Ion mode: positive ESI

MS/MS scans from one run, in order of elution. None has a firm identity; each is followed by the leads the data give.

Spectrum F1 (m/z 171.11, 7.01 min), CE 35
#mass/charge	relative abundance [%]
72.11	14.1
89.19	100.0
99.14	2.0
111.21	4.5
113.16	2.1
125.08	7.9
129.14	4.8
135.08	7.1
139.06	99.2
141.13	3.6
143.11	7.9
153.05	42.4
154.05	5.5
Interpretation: Ion formula probably C8H15N2O2+. The call may need more than this one scan.

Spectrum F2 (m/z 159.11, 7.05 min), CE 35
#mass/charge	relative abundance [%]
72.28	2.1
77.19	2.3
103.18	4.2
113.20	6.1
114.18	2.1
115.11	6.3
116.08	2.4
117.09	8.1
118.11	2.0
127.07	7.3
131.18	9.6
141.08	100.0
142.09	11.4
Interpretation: Ion formula probably C7H15N2O2+. The call may need more than this one scan.

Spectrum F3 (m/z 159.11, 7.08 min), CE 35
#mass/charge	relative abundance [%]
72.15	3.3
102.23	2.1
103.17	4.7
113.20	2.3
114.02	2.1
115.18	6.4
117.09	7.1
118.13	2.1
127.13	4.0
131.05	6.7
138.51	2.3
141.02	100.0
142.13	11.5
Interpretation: Ion formula probably C7H15N2O2+. The call may need more than this one scan.

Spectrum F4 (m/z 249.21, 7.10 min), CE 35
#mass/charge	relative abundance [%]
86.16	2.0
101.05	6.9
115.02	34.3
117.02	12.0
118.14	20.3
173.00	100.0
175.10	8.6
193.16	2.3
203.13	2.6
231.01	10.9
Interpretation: Ion formula probably C13H29O4+. The call may need more than this one scan.

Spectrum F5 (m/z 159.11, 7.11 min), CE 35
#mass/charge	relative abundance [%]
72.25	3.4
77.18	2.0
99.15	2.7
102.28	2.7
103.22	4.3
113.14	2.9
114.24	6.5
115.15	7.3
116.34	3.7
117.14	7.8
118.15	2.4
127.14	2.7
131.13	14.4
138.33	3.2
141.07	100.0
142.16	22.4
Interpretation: Ion formula probably C7H15N2O2+. The call may need more than this one scan.

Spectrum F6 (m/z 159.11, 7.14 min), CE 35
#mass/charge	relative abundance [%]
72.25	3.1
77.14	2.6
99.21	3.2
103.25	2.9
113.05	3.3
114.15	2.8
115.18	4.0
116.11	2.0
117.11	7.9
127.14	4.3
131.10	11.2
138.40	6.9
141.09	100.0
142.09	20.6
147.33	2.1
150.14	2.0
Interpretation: Ion formula probably C7H15N2O2+. The call may need more than this one scan.

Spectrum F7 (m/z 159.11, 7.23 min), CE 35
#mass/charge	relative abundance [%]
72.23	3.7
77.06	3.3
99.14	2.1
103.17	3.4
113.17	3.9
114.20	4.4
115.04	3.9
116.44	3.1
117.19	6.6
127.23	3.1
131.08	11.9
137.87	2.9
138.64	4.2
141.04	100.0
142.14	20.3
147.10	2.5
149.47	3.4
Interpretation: Ion formula probably C7H15N2O2+. The call may need more than this one scan.

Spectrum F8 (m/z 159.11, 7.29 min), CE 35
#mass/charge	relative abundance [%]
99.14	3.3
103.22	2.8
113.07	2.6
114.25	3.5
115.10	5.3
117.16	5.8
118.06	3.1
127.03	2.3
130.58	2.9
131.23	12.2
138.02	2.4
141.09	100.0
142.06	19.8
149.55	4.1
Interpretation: Ion formula probably C7H15N2O2+. The call may need more than this one scan.

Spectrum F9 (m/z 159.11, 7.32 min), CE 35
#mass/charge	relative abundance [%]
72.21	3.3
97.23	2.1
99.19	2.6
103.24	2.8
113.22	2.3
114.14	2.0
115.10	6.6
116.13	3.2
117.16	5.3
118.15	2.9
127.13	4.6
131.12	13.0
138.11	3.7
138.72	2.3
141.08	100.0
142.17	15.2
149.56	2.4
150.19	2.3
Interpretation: Ion formula probably C7H15N2O2+. The call may need more than this one scan.

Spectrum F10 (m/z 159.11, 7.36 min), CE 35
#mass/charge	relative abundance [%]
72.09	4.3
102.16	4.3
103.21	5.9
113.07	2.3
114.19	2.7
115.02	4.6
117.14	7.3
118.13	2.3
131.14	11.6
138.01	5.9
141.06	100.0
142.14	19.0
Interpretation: Ion formula probably C7H15N2O2+. The call may need more than this one scan.

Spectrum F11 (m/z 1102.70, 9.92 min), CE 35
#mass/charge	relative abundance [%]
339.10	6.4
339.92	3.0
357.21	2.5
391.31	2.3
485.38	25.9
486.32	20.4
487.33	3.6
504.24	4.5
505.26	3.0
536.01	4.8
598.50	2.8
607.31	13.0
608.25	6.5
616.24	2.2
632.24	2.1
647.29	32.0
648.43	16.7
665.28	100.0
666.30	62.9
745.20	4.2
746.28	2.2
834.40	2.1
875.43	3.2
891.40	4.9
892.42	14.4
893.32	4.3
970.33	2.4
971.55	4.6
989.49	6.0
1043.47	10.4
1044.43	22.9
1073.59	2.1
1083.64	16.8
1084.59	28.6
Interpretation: Ion formula probably C56H100N3O18+. The call may need more than this one scan. Estimated probability 0.58.

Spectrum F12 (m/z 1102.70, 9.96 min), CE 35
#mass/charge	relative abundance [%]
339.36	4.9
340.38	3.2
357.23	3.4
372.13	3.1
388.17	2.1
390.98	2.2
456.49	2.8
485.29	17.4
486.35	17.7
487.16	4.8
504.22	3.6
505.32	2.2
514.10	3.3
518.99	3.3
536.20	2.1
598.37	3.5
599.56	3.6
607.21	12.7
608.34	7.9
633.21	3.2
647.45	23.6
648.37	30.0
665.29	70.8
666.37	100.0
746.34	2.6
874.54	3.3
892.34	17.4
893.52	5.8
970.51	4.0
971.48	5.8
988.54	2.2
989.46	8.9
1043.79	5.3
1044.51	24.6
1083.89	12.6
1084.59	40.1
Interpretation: Ion formula probably C56H100N3O18+. The call may need more than this one scan. Estimated probability 0.55.

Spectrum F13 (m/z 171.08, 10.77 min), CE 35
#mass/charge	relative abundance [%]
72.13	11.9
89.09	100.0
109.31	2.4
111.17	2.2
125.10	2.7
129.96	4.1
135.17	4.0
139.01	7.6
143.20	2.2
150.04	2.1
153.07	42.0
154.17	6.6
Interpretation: Ion formula probably C7H11N2O3+. The call may need more than this one scan.

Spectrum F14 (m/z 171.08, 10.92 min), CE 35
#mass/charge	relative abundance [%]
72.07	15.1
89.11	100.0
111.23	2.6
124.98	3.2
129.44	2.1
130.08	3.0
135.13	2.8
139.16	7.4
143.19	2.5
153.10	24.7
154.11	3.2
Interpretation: Ion formula probably C7H11N2O3+. The call may need more than this one scan.

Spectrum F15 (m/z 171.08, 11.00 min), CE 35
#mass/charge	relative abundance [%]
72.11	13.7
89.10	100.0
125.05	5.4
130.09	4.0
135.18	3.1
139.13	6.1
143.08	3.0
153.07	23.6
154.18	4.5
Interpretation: Ion formula probably C7H11N2O3+. The call may need more than this one scan.

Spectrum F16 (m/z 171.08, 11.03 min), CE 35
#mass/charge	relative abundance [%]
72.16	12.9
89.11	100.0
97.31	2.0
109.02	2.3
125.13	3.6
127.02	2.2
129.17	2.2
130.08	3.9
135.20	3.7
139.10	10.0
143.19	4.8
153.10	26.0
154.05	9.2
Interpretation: Ion formula probably C7H11N2O3+. The call may need more than this one scan.
